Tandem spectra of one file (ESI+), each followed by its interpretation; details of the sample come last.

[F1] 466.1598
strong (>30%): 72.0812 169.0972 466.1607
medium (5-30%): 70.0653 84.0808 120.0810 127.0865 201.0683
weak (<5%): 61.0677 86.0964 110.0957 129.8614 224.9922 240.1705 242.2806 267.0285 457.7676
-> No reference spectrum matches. Ranked ion formulas (unconfirmed): C24H24N3O7+, score 0.13. By mass alone: 120.0810 C8H10N+, 86.0964 C5H12N+, 84.0808 C5H10N+, 72.0812 C4H10N+, 70.0653 C4H8N+. Often a marker: 84.0808 (lysine or pipecolate immonium), 70.0653 (proline immonium); isomers are possible. Elutes at 1.4 min.

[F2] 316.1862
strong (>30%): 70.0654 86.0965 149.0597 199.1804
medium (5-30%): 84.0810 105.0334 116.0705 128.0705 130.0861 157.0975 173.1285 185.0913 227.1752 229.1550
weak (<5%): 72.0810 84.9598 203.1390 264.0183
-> [M+H]+ of C14H25N3O5; a weak lead is Ser-Pro-Ile, CCC(C)C(NC(=O)C1CCCN1C(=O)C(N)CO)C(=O)O or something close to it. Elutes at 1.4 min.
Chance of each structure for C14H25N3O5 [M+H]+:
Ser-Pro-Ile, CCC(C)C(NC(=O)C1CCCN1C(=O)C(N)CO)C(=O)O: 0.13
something else: 0.87
Peak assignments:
70.0654 = C4H8N+
84.0810 = C5H10N+
86.0965 = C5H12N+
105.0334 = C7H5O+
116.0705 = C5H10NO2+
128.0705 = C6H10NO2+
130.0861 = C6H12NO2+
149.0597 = C9H9O2+
157.0975 = C7H13N2O2+
173.1285 = C8H17N2O2+
185.0913 = C8H13N2O3+
199.1804 = C11H23N2O+
227.1752 = C12H23N2O2+ loss of C2H3NO3
229.1550 = C11H21N2O3+ loss of C3H5NO2

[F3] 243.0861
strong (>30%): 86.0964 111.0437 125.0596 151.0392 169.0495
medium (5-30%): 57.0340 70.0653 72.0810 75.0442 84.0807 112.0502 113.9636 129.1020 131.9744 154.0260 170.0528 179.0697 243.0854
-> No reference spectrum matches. No formula scored well. Losses from the precursor: CH2O2 + H2O to 179.0697, C5H8O4 to 111.0437. By mass alone: 84.0807 C5H10N+, 75.0442 C3H7O2+, 72.0810 C4H10N+, 70.0653 C4H8N+, 57.0340 C3H5O+. Often a marker: 84.0807 (lysine or pipecolate immonium), 70.0653 (proline immonium); isomers are possible. Elutes at 1.4 min.

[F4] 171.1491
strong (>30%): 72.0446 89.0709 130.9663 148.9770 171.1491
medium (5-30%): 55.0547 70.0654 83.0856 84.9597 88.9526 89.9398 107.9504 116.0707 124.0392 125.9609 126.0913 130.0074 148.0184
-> Best ion formula, uncertain: C9H19N2O+. Much of the strong signal is not assigned to this ion. Elutes at 1.4 min.

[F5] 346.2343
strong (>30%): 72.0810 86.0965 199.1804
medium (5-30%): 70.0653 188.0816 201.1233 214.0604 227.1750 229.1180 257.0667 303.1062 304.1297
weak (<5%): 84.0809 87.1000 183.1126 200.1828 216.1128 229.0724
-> [M+H]+ of C16H31N3O5; a weak lead is Leu-Thr-Ile, CCC(C)C(NC(=O)C(NC(=O)C(N)CC(C)C)C(C)O)C(=O)O or something close to it. Class: Polypeptides. Elutes at 1.4 min.
Peak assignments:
70.0653 = C4H8N+
72.0810 = C4H10N+
86.0965 = C5H12N+
188.0816 = C10H10N3O+
199.1804 = C11H23N2O+
201.1233 = C9H17N2O3+
227.1750 = C12H23N2O2+
229.1180 = C10H17N2O4+

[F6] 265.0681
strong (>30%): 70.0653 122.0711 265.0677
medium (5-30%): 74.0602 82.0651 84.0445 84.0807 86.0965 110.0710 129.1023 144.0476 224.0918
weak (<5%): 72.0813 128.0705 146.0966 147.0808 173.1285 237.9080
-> Best ion formula, uncertain: C12H10N4NaO2+. Another ion of the same compound would help confirm this. Elutes at 1.4 min.

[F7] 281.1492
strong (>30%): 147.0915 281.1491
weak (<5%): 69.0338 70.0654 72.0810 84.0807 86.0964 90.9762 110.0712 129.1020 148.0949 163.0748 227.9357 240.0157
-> Likely formula C14H20N2O4 ([M+H]+, ion C14H21N2O4+). Elutes at 1.4 min.
Peak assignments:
70.0654 = C4H8N+
72.0810 = C4H10N+
84.0807 = C5H10N+
86.0964 = C5H12N+
147.0915 = C9H11N2+
281.1491 = C14H21N2O4+ precursor

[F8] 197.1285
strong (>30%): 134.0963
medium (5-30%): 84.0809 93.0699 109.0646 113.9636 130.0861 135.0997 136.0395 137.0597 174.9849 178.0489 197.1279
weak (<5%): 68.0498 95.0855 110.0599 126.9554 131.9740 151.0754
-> [M+H]+ of C10H16N2O2; best candidate, uncertain: alpha-Amino-1H-pyrrole-1-hexanoic acid, NC(CCCCn1cccc1)C(=O)O. Class: Carboxylic acids and derivatives. Elutes at 1.4 min.
Chance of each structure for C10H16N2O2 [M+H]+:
alpha-Amino-1H-pyrrole-1-hexanoic acid, NC(CCCCn1cccc1)C(=O)O: 0.60
Amyclenomycin, NC1C=CC(CCC(N)C(=O)O)C=C1: 0.06
something else: 0.34
Peak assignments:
84.0809 = C5H10N+
93.0699 = C7H9+
109.0646 = C7H9O+ loss of C3H8N2O
130.0861 = C6H12NO2+ loss of C4H5N
134.0963 = C9H12N+ loss of CH5NO2
137.0597 = C8H9O2+ loss of C2H8N2
197.1279 = C10H17N2O2+ precursor

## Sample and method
Source: Mus musculus
MS platform: Q Exactive
Study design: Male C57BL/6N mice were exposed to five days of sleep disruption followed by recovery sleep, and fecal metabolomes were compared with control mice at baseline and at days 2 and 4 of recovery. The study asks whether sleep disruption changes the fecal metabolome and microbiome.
Material: feces
Method: C18 UHPLC, Q Exactive, positive mode
Strain: C57BL/6N
Study: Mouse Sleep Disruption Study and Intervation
